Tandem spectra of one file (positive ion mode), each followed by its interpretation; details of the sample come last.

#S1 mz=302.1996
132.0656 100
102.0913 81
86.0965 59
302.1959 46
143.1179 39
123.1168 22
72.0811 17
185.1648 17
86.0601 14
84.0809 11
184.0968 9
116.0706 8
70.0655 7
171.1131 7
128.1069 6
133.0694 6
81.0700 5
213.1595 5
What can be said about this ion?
Low-mass fragments fit 123.1168 C9H15+, 86.0965 C5H12N+, 86.0601 C4H8NO+, 84.0809 C5H10N+, 81.0700 C6H9+, 72.0811 C4H10N+, 70.0655 C4H8N+. Elutes at 49 s.

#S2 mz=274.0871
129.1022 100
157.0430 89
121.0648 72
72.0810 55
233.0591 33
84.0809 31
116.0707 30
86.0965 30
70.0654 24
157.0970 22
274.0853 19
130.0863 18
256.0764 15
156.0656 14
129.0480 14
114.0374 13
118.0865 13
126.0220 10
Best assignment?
Mass differences fit H2O to 256.0764. Low-mass fragments fit 118.0865 C5H12NO2+, 116.0707 C5H10NO2+, 86.0965 C5H12N+, 84.0809 C5H10N+, 72.0810 C4H10N+, 70.0654 C4H8N+. Formula candidates: C10H16N3O4S+ 0.49. Elutes at 52 s.

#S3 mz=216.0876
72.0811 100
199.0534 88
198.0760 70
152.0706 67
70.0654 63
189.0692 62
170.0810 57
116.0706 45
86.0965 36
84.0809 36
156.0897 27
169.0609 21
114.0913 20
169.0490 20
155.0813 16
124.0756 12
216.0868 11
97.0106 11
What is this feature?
[M+H]+ of C9H13NO5; best candidate, uncertain: Succinyl-L-proline, O=C(O)CCC(=O)N1CCCC1C(=O)O. Class: Carboxylic acids and derivatives. (p = 0.58). Elutes at 42 s.
Possible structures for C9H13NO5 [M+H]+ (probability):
- Succinyl-L-proline, O=C(O)CCC(=O)N1CCCC1C(=O)O, p=0.58
- none of these, p=0.42
Fragment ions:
- 216.0868 precursor
- 198.0760 C9H12NO4+
- 170.0810 C8H12NO3+
- 169.0490 C8H9O4+
- 152.0706 C8H10NO2+
- 124.0756 C7H10NO+
- 116.0706 C5H10NO2+
- 114.0913 C6H12NO+
- 86.0965 C5H12N+
- 84.0809 C5H10N+
- 72.0811 C4H10N+
- 70.0654 C4H8N+

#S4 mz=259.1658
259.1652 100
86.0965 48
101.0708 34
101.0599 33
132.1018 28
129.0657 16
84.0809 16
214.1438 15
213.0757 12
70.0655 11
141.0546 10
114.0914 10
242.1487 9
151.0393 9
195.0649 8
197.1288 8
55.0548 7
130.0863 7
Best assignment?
Ion C12H23N2O4+, likely [M+H]+ of C12H22N2O4; structure open. Class: Carboxylic acids and derivatives. (p = 0.85). Elutes at 48 s.
Fragment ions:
- 259.1652 precursor
- 214.1438 C11H20NO3+
- 197.1288 C10H17N2O2+
- 141.0546 C7H9O3+
- 132.1018 C6H14NO2+
- 130.0863 C6H12NO2+
- 129.0657 C5H9N2O2+
- 114.0914 C6H12NO+
- 101.0708 C4H9N2O+
- 101.0599 C5H9O2+
- 86.0965 C5H12N+
- 84.0809 C5H10N+
- 70.0655 C4H8N+
- 55.0548 C4H7+

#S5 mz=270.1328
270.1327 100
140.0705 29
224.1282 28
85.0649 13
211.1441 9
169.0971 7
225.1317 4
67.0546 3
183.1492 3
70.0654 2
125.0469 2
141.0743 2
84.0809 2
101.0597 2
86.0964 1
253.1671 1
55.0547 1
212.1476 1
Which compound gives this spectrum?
Mass differences fit CH2O2 to 224.1282, C8H13NO5 to 67.0546. Formula candidates: C13H20NO5+ 0.70. The first would be C13H19NO5 as [M+H]+. If C13H20NO5+: fragments: 224.1282 C12H18NO3+, 140.0705 C7H10NO2+, 101.0597 C5H9O2+, 86.0964 C5H12N+, 85.0649 C5H9O+, 84.0809 C5H10N+, 70.0654 C4H8N+, 67.0546 C5H7+, 55.0547 C4H7+. Elutes at 52 s.

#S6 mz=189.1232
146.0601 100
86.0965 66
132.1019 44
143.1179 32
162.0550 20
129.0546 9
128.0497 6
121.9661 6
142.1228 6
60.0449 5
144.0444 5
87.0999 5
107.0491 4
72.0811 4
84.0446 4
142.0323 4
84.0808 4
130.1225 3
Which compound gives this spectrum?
Ion C8H17N2O3+, likely [M+H]+ of C8H16N2O3; structure open. Class: Carboxylic acids and derivatives. (p = 0.99). Elutes at 46 s.
Possible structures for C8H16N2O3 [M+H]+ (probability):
- Gly-Leu, CC(C)CC(NC(=O)CN)C(=O)O, p=0.21
- Gly-Ile, CCC(C)C(NC(=O)CN)C(=O)O, p=0.10
- none of these, p=0.69
Fragment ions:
- 143.1179 C7H15N2O+
- 132.1019 C6H14NO2+
- 129.0546 C6H9O3+
- 107.0491 C7H7O+
- 86.0965 C5H12N+
- 84.0446 C4H6NO+
- 72.0811 C4H10N+
- 60.0449 C2H6NO+

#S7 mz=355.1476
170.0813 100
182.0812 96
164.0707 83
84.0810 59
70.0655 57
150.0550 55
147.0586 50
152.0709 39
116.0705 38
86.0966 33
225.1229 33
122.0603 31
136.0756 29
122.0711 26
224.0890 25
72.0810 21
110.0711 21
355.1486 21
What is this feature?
Ion formula probably C16H23N2O7+. This scan alone may not settle the call. (p = 0.68). Elutes at 45 s.
Fragment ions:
- 355.1486 precursor
- 225.1229 C11H17N2O3+
- 182.0812 C9H12NO3+
- 170.0813 C8H12NO3+
- 164.0707 C9H10NO2+
- 152.0709 C8H10NO2+
- 150.0550 C8H8NO2+
- 136.0756 C8H10NO+
- 122.0603 C7H8NO+
- 116.0705 C5H10NO2+
- 86.0966 C5H12N+
- 84.0810 C5H10N+
- 72.0810 C4H10N+
- 70.0655 C4H8N+

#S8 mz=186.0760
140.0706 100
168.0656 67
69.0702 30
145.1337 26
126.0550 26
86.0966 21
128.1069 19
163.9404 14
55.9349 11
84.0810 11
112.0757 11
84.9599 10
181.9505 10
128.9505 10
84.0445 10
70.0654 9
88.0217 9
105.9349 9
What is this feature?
Ion C8H12NO4+, likely [M+H]+ of C8H11NO4; structure open. (p = 0.86). Elutes at 49 s.
Fragment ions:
- 168.0656 C8H10NO3+
- 140.0706 C7H10NO2+
- 126.0550 C6H8NO2+
- 112.0757 C6H10NO+
- 86.0966 C5H12N+
- 84.0810 C5H10N+
- 84.0445 C4H6NO+
- 70.0654 C4H8N+
- 69.0702 C5H9+

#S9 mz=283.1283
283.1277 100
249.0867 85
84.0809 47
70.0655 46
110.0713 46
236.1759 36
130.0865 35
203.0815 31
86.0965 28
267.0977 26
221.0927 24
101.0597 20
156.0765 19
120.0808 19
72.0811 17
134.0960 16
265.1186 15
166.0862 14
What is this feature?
Ion formula probably C13H19N2O5+. (p = 0.53). Elutes at 50 s.
Fragment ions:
- 283.1277 precursor
- 267.0977 C12H15N2O5+
- 265.1186 C13H17N2O4+
- 249.0867 C12H13N2O4+
- 221.0927 C11H13N2O3+
- 203.0815 C11H11N2O2+
- 166.0862 C9H12NO2+
- 134.0960 C9H12N+
- 130.0865 C6H12NO2+
- 120.0808 C8H10N+
- 101.0597 C5H9O2+
- 86.0965 C5H12N+
- 84.0809 C5H10N+
- 72.0811 C4H10N+
- 70.0655 C4H8N+

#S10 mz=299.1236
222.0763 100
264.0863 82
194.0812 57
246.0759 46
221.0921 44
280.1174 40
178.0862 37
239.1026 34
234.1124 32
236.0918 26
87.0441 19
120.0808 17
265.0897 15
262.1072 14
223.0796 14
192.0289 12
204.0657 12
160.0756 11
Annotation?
Ion formula C13H19N2O6+; adduct and structure open. This scan alone may not settle the call. (p = 0.92). Elutes at 50 s.
Fragment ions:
- 264.0863 C13H14NO5+
- 246.0759 C13H12NO4+
- 239.1026 C11H15N2O4+
- 236.0918 C12H14NO4+
- 222.0763 C11H12NO4+
- 221.0921 C11H13N2O3+
- 204.0657 C11H10NO3+
- 194.0812 C10H12NO3+
- 178.0862 C10H12NO2+
- 160.0756 C10H10NO+
- 120.0808 C8H10N+
- 87.0441 C4H7O2+

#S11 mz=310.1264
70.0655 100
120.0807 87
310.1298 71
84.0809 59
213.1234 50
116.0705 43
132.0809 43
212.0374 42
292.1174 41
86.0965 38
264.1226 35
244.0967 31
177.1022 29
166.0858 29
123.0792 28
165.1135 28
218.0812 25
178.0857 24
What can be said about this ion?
Ion formula probably C15H20NO6+. (p = 0.78). Elutes at 43 s.
Fragment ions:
- 310.1298 precursor
- 292.1174 C15H18NO5+
- 264.1226 C14H18NO4+
- 244.0967 C14H14NO3+
- 218.0812 C12H12NO3+
- 178.0857 C10H12NO2+
- 166.0858 C9H12NO2+
- 132.0809 C9H10N+
- 120.0807 C8H10N+
- 116.0705 C5H10NO2+
- 86.0965 C5H12N+
- 84.0809 C5H10N+
- 70.0655 C4H8N+

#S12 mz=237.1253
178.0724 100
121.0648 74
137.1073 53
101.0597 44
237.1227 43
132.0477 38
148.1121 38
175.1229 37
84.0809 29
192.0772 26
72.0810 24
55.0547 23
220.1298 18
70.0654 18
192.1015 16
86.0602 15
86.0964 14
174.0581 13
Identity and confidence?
Ion C12H17N2O3+, likely [M+H]+ of C12H16N2O3; structure open. (p = 0.70). Elutes at 47 s.
Fragment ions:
- 237.1227 precursor
- 192.1015 C11H14NO2+
- 192.0772 C11H12O3+•
- 175.1229 C11H15N2+
- 148.1121 C10H14N+
- 137.1073 C8H13N2+
- 121.0648 C8H9O+
- 101.0597 C5H9O2+
- 86.0964 C5H12N+
- 86.0602 C4H8NO+
- 84.0809 C5H10N+
- 72.0810 C4H10N+
- 70.0654 C4H8N+
- 55.0547 C4H7+

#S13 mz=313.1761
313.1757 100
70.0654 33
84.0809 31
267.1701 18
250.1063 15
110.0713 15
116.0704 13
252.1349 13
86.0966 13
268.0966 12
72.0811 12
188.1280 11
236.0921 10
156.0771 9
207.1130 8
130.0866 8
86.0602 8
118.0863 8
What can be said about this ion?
Ion formula probably C15H25N2O5+. This ion alone may not settle the call. (p = 0.73). Elutes at 47 s.
Fragment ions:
- 313.1757 precursor
- 267.1701 C14H23N2O3+
- 252.1349 C14H20O4+•
- 250.1063 C13H16NO4+
- 236.0921 C12H14NO4+
- 207.1130 C11H15N2O2+
- 188.1280 C9H18NO3+
- 130.0866 C6H12NO2+
- 118.0863 C5H12NO2+
- 116.0704 C5H10NO2+
- 86.0966 C5H12N+
- 86.0602 C4H8NO+
- 84.0809 C5H10N+
- 72.0811 C4H10N+
- 70.0654 C4H8N+

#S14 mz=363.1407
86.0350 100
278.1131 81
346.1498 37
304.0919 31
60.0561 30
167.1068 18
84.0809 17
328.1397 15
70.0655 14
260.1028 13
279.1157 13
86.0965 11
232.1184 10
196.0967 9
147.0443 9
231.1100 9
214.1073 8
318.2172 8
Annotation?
Low-mass fragments fit 86.0965 C5H12N+, 84.0809 C5H10N+, 70.0655 C4H8N+. Elutes at 43 s.

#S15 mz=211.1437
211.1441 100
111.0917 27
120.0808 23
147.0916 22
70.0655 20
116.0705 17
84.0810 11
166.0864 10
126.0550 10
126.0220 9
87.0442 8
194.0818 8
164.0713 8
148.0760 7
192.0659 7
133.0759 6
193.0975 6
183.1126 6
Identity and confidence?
Ion C11H19N2O2+, likely [M+H]+ of C11H18N2O2; structure open. (p = 0.77). Elutes at 46 s.
Fragment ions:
- 211.1441 precursor
- 183.1126 C9H15N2O2+
- 166.0864 C9H12NO2+
- 148.0760 C9H10NO+
- 147.0916 C9H11N2+
- 133.0759 C8H9N2+
- 126.0550 C6H8NO2+
- 120.0808 C8H10N+
- 116.0705 C5H10NO2+
- 111.0917 C6H11N2+
- 87.0442 C4H7O2+
- 84.0810 C5H10N+
- 70.0655 C4H8N+

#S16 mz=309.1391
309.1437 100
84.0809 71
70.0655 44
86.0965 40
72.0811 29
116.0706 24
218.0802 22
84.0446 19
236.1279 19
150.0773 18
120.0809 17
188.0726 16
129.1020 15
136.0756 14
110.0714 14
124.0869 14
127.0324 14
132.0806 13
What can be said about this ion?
Low-mass fragments fit 132.0806 C9H10N+, 120.0809 C8H10N+, 116.0706 C5H10NO2+, 86.0965 C5H12N+, 84.0809 C5H10N+, 84.0446 C4H6NO+, 72.0811 C4H10N+, 70.0655 C4H8N+. Formula candidates: C10H21N4O7+ 0.09. Elutes at 48 s.

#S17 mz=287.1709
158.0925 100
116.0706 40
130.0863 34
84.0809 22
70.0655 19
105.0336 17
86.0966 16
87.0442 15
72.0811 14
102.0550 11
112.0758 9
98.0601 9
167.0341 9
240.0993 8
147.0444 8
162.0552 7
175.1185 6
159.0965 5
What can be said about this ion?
Low-mass fragments fit 116.0706 C5H10NO2+, 102.0550 C4H8NO2+, 87.0442 C4H7O2+, 86.0966 C5H12N+, 84.0809 C5H10N+, 72.0811 C4H10N+, 70.0655 C4H8N+. Formula candidates: C12H23N4O4+ 0.18. Elutes at 49 s.

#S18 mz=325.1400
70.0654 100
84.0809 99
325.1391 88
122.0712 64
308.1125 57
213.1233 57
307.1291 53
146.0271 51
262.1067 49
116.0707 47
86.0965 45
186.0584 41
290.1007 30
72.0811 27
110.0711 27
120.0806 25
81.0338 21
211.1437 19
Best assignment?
Ion formula probably C15H21N2O6+. This scan alone may not settle the call. (p = 0.74). Elutes at 42 s.
Fragment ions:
- 325.1391 precursor
- 308.1125 C15H18NO6+
- 307.1291 C15H19N2O5+
- 290.1007 C15H16NO5+
- 262.1067 C14H16NO4+
- 213.1233 C10H17N2O3+
- 211.1437 C11H19N2O2+
- 120.0806 C8H10N+
- 116.0707 C5H10NO2+
- 86.0965 C5H12N+
- 84.0809 C5H10N+
- 81.0338 C5H5O+
- 72.0811 C4H10N+
- 70.0654 C4H8N+

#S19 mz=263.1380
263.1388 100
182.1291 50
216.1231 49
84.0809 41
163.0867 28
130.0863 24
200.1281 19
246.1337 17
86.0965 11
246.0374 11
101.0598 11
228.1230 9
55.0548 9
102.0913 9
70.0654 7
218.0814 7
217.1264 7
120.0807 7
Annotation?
Ion formula probably C14H19N2O3+. This scan alone may not settle the call. (p = 0.72). Elutes at 40 s.
Fragment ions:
- 263.1388 precursor
- 218.0814 C12H12NO3+
- 163.0867 C9H11N2O+
- 130.0863 C6H12NO2+
- 120.0807 C8H10N+
- 102.0913 C5H12NO+
- 101.0598 C5H9O2+
- 86.0965 C5H12N+
- 84.0809 C5H10N+
- 70.0654 C4H8N+
- 55.0548 C4H7+

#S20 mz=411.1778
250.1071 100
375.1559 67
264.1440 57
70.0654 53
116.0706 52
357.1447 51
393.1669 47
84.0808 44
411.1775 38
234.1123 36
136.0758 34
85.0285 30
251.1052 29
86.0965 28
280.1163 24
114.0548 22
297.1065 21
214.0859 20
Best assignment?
Ion C19H27N2O8+, likely [M+H]+ of C19H26N2O8; structure open. (p = 0.71). Elutes at 43 s.
Possible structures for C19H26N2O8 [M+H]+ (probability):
- O=C(O)C1CCCN1C(=O)C(Cc1ccc(O)cc1)NCC1(O)OCC(O)C1O (in silico), p=0.17
- none of these, p=0.83
Fragment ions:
- 411.1775 precursor
- 393.1669 C19H25N2O7+
- 375.1559 C19H23N2O6+
- 357.1447 C19H21N2O5+
- 297.1065 C13H17N2O6+
- 280.1163 C14H18NO5+
- 264.1440 C11H22NO6+
- 251.1052 C17H15O2+
- 250.1071 C13H16NO4+
- 234.1123 C13H16NO3+
- 214.0859 C13H12NO2+
- 136.0758 C8H10NO+
- 116.0706 C5H10NO2+
- 114.0548 C5H8NO2+
- 86.0965 C5H12N+
- 85.0285 C4H5O2+
- 84.0808 C5H10N+
- 70.0654 C4H8N+

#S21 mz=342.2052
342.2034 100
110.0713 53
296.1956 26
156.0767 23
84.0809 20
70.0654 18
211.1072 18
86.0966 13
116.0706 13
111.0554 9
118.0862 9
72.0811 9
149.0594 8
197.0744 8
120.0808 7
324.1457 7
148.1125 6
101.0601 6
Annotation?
Low-mass fragments fit 148.1125 C10H14N+, 120.0808 C8H10N+, 118.0862 C5H12NO2+, 116.0706 C5H10NO2+, 111.0554 C5H7N2O+, 101.0601 C5H9O2+, 86.0966 C5H12N+, 84.0809 C5H10N+, 72.0811 C4H10N+, 70.0654 C4H8N+. Elutes at 48 s.

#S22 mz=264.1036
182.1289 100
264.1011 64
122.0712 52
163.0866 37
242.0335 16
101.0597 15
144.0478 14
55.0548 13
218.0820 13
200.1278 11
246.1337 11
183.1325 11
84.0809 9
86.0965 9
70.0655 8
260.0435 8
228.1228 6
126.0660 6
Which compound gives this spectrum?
Low-mass fragments fit 86.0965 C5H12N+, 84.0809 C5H10N+, 70.0655 C4H8N+, 55.0548 C4H7+. Elutes at 44 s.

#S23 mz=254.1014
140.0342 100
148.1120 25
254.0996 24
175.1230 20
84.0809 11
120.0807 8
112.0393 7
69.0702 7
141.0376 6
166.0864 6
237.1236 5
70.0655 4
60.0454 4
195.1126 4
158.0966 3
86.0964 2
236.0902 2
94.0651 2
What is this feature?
Ion C12H16NO5+, likely [M+H]+ of C12H15NO5; structure open. (p = 0.88). Elutes at 48 s.
Fragment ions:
- 254.0996 precursor
- 166.0864 C9H12NO2+
- 148.1120 C10H14N+
- 140.0342 C6H6NO3+
- 120.0807 C8H10N+
- 112.0393 C5H6NO2+
- 84.0809 C5H10N+
- 70.0655 C4H8N+
- 69.0702 C5H9+
- 60.0454 C2H6NO+

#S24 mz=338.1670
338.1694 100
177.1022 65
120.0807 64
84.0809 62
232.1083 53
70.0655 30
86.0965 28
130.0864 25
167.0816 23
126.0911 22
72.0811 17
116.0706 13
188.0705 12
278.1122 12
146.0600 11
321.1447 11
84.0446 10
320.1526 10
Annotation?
Low-mass fragments fit 120.0807 C8H10N+, 116.0706 C5H10NO2+, 86.0965 C5H12N+, 84.0809 C5H10N+, 84.0446 C4H6NO+, 72.0811 C4H10N+, 70.0655 C4H8N+. Elutes at 47 s.

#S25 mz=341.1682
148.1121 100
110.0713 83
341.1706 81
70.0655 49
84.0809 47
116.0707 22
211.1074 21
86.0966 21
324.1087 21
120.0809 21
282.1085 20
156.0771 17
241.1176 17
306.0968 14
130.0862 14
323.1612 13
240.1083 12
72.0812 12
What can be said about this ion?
Low-mass fragments fit 148.1121 C10H14N+, 120.0809 C8H10N+, 116.0707 C5H10NO2+, 86.0966 C5H12N+, 84.0809 C5H10N+, 72.0812 C4H10N+, 70.0655 C4H8N+. Elutes at 41 s.

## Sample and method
Sample origin: Mus musculus
Acquired on: Q Exactive
Preparation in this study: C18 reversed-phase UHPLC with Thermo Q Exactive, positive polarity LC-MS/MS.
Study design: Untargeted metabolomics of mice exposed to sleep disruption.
Treatment: sleep disruption (group not specified)
Strain: C57BL/6N
Method: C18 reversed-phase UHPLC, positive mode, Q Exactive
Data set: ONR MouseStudy
Repository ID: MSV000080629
